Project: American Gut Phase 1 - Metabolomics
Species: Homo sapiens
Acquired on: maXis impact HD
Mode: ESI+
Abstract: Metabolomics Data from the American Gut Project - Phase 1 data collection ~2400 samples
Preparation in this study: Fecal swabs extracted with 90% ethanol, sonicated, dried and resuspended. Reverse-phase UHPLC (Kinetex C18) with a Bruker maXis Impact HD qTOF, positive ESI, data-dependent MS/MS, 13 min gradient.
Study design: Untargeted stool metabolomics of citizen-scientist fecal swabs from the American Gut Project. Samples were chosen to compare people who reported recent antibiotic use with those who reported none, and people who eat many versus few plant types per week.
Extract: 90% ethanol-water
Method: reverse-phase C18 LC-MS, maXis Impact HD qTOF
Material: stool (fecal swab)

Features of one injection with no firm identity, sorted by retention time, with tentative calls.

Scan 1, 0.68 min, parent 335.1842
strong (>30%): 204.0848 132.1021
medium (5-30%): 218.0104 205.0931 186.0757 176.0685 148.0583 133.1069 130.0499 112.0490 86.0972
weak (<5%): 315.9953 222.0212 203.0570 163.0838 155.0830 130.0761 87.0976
By mass alone: 132.1021 C6H14NO2+, 130.0499 C5H8NO3+.

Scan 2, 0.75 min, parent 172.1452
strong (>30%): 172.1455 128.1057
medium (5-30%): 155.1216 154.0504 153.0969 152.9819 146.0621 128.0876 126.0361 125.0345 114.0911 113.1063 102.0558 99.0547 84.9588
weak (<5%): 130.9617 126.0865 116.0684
By mass alone: 114.0911 C6H12NO+, 99.0547 C4H7N2O+.

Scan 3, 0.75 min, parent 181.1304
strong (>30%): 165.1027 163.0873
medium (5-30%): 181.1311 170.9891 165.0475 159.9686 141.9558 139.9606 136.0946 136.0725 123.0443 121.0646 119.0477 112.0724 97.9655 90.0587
Neutral losses: C2H7N to 136.0725.

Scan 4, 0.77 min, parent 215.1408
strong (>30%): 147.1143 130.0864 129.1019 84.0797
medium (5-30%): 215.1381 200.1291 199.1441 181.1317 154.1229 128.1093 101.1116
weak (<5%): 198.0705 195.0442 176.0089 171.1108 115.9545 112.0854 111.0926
By mass alone: 154.1229 C9H16NO+, 130.0864 C6H12NO2+.

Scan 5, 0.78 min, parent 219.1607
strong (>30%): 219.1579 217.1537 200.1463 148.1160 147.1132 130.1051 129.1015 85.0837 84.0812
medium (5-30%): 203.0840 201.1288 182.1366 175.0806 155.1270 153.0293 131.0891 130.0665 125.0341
By mass alone: 84.0812 C5H10N+.

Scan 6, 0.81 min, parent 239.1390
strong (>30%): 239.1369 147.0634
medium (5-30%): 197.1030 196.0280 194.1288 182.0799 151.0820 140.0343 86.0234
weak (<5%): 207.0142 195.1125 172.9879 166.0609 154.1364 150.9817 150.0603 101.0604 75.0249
By mass alone: 140.0343 C6H6NO3+, 86.0234 C3H4NO2+.

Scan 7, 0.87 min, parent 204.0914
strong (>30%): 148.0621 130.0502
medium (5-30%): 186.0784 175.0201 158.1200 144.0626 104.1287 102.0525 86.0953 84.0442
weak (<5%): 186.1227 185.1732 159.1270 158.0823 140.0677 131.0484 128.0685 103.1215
By mass alone: 84.0442 C4H6NO+.

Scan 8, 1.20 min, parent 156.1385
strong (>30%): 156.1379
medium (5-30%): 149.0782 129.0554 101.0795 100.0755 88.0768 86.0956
Neutral losses: C4H8 to 100.0755, C5H8 to 88.0768. Peaks explained: 100.0755 C5H10NO+, 86.0956 C5H12N+. C9H18NO+; most likely C9H17NO as [M+H]+. No structure assigned.

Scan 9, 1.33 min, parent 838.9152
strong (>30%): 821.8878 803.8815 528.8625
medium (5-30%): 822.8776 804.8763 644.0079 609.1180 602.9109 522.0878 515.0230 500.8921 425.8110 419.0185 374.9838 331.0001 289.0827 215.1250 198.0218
Neutral losses: NH3 to 821.8878.

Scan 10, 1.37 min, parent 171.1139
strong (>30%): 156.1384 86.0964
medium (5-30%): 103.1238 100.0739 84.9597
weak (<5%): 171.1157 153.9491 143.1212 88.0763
By mass alone: 86.0964 C5H12N+.

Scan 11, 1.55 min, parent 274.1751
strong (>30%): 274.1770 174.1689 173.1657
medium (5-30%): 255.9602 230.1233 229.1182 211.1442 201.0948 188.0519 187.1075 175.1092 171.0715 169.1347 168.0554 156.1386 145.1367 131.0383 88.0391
By mass alone: 156.1386 C9H18NO+, 88.0391 C3H6NO2+.

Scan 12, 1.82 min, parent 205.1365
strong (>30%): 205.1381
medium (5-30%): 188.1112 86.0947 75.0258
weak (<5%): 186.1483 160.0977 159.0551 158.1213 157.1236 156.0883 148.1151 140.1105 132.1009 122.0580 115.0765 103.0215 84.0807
Ion formula probably C9H21N2OS+. A better scan would help confirm this.

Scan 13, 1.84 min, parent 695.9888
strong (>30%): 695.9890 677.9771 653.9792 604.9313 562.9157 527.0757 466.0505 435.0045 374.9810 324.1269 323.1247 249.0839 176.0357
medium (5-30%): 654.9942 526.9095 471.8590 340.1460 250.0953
Neutral losses: H2O to 677.9771, C2H2O to 653.9792.

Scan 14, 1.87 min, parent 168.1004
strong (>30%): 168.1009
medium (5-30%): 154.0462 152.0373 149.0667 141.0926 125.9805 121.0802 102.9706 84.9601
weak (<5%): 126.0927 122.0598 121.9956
Ion formula probably C7H15NNaO2+. This ion alone may not settle the call.

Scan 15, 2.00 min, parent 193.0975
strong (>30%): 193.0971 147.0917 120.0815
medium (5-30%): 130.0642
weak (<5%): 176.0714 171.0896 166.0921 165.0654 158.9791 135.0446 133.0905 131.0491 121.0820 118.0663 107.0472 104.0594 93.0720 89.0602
Neutral losses: CH2O2 to 147.0917. Assigned ions: 176.0714 C10H10NO2+, 147.0917 C9H11N2+, 135.0446 C8H7O2+, 131.0491 C9H7O+, 130.0642 C9H8N+, 120.0815 C8H10N+. C10H13N2O2+; most likely C10H12N2O2 as [M+H]+. No structure assigned. Class: Carboxylic acids and derivatives.
Possible structures for C10H12N2O2 [M+H]+ (probability): 2-(aminomethylideneamino)-3-phenylpropanoic acid, NC=NC(Cc1ccccc1)C(=O)O, p=0.41; not listed, p=0.59

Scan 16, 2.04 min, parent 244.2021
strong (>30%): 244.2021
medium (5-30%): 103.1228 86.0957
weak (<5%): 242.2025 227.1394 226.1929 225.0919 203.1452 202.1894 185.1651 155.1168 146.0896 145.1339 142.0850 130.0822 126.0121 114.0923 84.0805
Fragments: 145.1339 C7H17N2O+, 114.0923 C6H12NO+, 103.1228 C5H15N2+, 86.0957 C5H12N+. Ion formula probably C12H26N3O2+.

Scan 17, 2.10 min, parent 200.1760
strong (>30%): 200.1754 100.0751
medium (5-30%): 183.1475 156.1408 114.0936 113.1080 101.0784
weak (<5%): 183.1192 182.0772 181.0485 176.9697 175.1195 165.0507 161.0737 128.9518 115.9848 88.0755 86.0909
Main product ions: 113.1080 C6H13N2+, 100.0751 C5H10NO+. Tentatively Diethylcarbamazine, CCN(CC)C(=O)N1CCN(C)CC1 (C10H21N3O, [M+H]+). Class: Diazinanes.
Possible structures for C10H21N3O [M+H]+ (probability): Diethylcarbamazine, CCN(CC)C(=O)N1CCN(C)CC1, p=0.58; not listed, p=0.42

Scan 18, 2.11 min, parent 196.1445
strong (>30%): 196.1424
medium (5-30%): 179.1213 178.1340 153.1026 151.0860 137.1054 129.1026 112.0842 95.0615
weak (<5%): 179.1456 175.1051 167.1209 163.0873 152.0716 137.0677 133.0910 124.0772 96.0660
Neutral losses: H2O to 178.1340, C2H7N to 151.0860. By mass alone: 153.1026 C8H13N2O+, 129.1026 C6H13N2O+.

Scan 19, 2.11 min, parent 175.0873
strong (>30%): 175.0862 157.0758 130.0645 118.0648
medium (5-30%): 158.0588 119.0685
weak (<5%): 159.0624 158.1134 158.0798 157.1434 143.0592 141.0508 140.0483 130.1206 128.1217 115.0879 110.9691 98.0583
Neutral losses: H2O to 157.0758, CH3NO to 130.0645. By mass alone: 157.0758 C10H9N2+, 118.0648 C8H8N+.

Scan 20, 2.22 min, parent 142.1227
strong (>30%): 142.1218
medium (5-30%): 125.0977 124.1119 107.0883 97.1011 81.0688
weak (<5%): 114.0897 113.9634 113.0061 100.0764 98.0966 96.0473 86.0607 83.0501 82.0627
Neutral losses: H2O to 124.1119, C3H6 to 100.0764, CH3NO to 97.1011, C3H9N to 83.0501. Fragments: 124.1119 C8H14N+, 100.0764 C5H10NO+, 97.1011 C7H13+, 83.0501 C5H7O+. Ion formula C8H16NO+; adduct and structure open.
Possible structures (probability): Pregabalin, CC(C)CC(CN)CC(=O)O as [M+H-H2O]+, p=0.23; 2-amino-2,6-dimethylcyclohexan-1-one, CC1CCCC(C)(N)C1=O as [M+H]+, p=0.05; not listed, p=0.72

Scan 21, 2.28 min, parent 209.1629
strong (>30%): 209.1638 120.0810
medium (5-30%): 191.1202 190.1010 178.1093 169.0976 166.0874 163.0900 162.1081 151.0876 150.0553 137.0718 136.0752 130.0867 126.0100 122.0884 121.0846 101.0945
Ion formula C10H22N2NaO+; adduct and structure open. This ion alone may not settle the call.

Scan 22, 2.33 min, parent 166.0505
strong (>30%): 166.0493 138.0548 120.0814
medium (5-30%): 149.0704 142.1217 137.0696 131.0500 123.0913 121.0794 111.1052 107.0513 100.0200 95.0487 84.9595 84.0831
Neutral losses: CO to 138.0548. Ion formula probably C8H8NO3+. May be an in-source fragment.

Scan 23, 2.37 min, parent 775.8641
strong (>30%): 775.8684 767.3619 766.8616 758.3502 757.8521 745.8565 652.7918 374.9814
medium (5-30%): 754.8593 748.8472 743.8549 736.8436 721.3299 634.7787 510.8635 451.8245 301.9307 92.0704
Neutral losses: H2O to 757.8521. By mass alone: 92.0704 C3H10NO2+.

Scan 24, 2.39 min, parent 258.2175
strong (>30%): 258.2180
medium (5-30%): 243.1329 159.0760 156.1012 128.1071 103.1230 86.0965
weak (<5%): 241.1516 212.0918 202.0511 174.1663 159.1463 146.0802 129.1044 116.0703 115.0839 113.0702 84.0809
Main product ions: 156.1012 C8H14NO2+, 128.1071 C7H14NO+, 113.0702 C5H9N2O+, 103.1230 C5H15N2+, 86.0965 C5H12N+, 84.0809 C5H10N+. Ion formula probably C13H28N3O2+.

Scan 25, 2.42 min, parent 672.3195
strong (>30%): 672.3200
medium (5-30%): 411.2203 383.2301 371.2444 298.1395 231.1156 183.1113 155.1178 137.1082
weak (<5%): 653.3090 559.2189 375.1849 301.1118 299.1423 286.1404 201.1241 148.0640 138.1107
By mass alone: 155.1178 C8H15N2O+.
